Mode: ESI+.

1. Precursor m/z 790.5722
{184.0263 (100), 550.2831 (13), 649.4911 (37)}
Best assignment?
Tentative composition C46H81NO7P+. This scan alone may not settle the call. Much of the strong signal is not assigned to this ion. Elutes at 1141 s.

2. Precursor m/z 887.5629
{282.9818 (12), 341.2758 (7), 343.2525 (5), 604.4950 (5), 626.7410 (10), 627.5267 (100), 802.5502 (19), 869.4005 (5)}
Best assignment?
Probably PI 38:4, C47H83O13P, as [M+H]+. Elutes at 1007 s.

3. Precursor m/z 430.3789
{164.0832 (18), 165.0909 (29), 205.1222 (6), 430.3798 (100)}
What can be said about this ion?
Ranked ion formulas (unconfirmed): C25H53NO2P+ (94% of fragment height). Elutes at 1180 s.

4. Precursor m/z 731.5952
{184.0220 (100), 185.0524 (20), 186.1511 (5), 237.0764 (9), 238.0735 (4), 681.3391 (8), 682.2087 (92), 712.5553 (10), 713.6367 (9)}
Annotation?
Tentative composition C41H82N2O6P+. The selected precursor is its M+2 isotope peak. Elutes at 1103 s.

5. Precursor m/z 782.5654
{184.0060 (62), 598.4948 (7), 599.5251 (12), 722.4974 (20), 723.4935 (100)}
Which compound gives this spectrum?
Probably PC O-34:2;O, C42H82NO8P, as [M+Na]+. Elutes at 1130 s.
Fragment ions: 723.4935 C39H73NaO8P+ (loss of C3H9N)

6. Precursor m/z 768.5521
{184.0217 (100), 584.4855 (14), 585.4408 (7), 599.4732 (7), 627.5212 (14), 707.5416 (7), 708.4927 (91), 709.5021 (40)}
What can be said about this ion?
Tentative composition C43H79NO8P+. Elutes at 1057 s.
Fragment ions: 708.4927 C40H71NO7P+ (loss of C3H8O); 709.5021 C40H72NO7P+•

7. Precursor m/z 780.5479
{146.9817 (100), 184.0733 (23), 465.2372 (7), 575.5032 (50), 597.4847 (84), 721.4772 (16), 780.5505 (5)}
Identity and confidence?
Ion C42H80NNaO8P+, likely [M+Na]+ of C42H80NO8P; structure open. Elutes at 1134 s.
Fragment ions: 146.9817 C2H5NaO4P+; 465.2372 C23H39NaO6P+; 721.4772 C39H71NaO8P+ (loss of C3H9N); 780.5505 C42H80NNaO8P+ (precursor)

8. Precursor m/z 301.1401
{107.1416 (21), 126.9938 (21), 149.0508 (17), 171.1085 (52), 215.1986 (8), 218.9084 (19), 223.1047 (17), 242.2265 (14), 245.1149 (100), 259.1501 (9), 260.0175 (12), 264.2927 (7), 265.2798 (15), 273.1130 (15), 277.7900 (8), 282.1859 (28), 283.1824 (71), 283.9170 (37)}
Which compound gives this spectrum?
Tentative composition C16H22NaO4+. Elutes at 972 s.

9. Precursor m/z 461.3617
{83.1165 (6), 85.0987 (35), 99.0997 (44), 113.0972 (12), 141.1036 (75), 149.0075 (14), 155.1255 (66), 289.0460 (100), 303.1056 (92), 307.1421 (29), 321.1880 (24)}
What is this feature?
The ion is C29H49O4+. This scan alone may not settle the call. Much of the strong signal is not assigned to this ion. Elutes at 993 s.

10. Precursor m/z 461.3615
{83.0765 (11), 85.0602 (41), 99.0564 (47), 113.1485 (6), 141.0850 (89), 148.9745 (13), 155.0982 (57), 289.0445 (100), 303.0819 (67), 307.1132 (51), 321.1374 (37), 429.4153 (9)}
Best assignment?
The ion is C29H49O4+. This scan alone may not settle the call. Much of the strong signal is not assigned to this ion. Elutes at 965 s.

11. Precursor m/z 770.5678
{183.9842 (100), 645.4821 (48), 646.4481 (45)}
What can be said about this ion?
Tentative composition C43H81NO8P+. This scan alone may not settle the call. Much of the strong signal is not assigned to this ion. Elutes at 1079 s.

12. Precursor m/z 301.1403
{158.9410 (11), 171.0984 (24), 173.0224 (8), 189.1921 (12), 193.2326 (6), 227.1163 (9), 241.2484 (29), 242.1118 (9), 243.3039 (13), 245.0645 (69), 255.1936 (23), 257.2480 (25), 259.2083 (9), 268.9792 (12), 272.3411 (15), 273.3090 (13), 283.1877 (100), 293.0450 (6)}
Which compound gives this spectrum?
Tentative composition C16H22NaO4+. Elutes at 937 s.

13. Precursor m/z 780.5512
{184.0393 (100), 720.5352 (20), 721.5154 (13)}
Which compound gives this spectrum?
Probably PC 36:5, C44H78NO8P, as [M+H]+. Elutes at 1013 s.
Fragment ions: 184.0393 C11H6NO2+; 720.5352 C42H75NO6P+ (loss of C2H4O2); 721.5154 C42H74O7P+ (loss of C2H5NO)

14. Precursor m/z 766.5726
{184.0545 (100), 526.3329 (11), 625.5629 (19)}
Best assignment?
Tentative composition C44H81NO7P+. Much of the strong signal is not assigned to this ion. Elutes at 1174 s.

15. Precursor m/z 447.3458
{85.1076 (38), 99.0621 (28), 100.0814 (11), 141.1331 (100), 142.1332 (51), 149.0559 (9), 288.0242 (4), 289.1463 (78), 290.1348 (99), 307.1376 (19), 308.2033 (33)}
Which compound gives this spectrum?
Tentative composition C28H47O4+. This scan alone may not settle the call. Much of the strong signal is not assigned to this ion. Elutes at 1049 s.

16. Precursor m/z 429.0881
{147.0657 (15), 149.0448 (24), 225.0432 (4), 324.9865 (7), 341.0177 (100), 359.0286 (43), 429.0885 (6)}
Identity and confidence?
Likely siloxane background ion. Elutes at 975 s.

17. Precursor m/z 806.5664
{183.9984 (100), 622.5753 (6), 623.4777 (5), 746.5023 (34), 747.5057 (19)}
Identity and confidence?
Tentative composition C46H81NO8P+. Elutes at 1065 s.

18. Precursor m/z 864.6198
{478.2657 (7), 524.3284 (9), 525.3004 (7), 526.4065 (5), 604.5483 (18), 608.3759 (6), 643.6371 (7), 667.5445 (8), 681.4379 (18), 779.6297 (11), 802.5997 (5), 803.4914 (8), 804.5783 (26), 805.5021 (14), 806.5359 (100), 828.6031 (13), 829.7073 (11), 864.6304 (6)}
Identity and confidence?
Tentative composition C46H90NO11S+. This scan alone may not settle the call. Much of the strong signal is not assigned to this ion. Elutes at 1026 s.

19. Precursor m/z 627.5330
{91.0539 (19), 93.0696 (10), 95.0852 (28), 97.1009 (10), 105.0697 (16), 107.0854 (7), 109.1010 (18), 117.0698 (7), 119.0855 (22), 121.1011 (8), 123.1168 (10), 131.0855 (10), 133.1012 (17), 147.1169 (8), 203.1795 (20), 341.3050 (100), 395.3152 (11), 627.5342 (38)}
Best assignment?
Tentative composition C41H71O4+. Elutes at 999 s.
Fragment ions: 91.0539 C7H7+; 93.0696 C7H9+; 95.0852 C7H11+; 97.1009 C7H13+; 105.0697 C8H9+; 107.0854 C8H11+; 109.1010 C8H13+; 117.0698 C9H9+; 119.0855 C9H11+; 121.1011 C9H13+; 123.1168 C9H15+; 131.0855 C10H11+; 133.1012 C10H13+; 147.1169 C11H15+; 203.1795 C15H23+; 341.3050 C21H41O3+; 395.3152 C24H43O4+; 627.5342 C41H71O4+ (precursor)

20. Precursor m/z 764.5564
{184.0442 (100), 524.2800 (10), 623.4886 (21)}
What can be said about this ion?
Tentative composition C44H79NO7P+. Elutes at 1091 s.

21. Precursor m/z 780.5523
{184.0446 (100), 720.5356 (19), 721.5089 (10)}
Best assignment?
Tentative composition C44H79NO8P+. Elutes at 1041 s.

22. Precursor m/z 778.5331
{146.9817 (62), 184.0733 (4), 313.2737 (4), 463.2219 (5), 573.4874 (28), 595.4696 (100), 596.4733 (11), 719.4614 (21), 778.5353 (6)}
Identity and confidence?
Tentative composition C42H78NNaO8P+. Likely class: Glycerophospholipids. Elutes at 1066 s.
Fragment ions: 146.9817 C2H5NaO4P+; 313.2737 C19H37O3+; 463.2219 C23H37NaO6P+; 719.4614 C39H69NaO8P+ (loss of C3H9N); 778.5353 C42H78NNaO8P+ (precursor)

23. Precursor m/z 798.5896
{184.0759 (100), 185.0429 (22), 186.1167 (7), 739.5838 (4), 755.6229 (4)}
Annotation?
Tentative composition C45H83NO8P+. Elutes at 1173 s.

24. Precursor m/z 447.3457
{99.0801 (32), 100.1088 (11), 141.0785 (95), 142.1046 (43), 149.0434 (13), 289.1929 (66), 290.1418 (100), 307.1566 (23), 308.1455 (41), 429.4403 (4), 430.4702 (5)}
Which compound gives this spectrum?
Tentative composition C28H47O4+. Much of the strong signal is not assigned to this ion. Elutes at 1008 s.

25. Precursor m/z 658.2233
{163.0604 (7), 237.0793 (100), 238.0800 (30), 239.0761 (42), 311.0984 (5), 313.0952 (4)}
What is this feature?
Ranked ion formulas (unconfirmed): C34H37NNaO11+ (100% of fragment height). Elutes at 989 s.

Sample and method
Source: Homo sapiens
Study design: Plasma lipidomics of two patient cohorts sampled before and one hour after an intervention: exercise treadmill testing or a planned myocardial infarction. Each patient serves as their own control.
Method: LC-MS positive mode, Orbitrap Velos, CSH column
Material: plasma
Extract: modified Folch chloroform/methanol
Project: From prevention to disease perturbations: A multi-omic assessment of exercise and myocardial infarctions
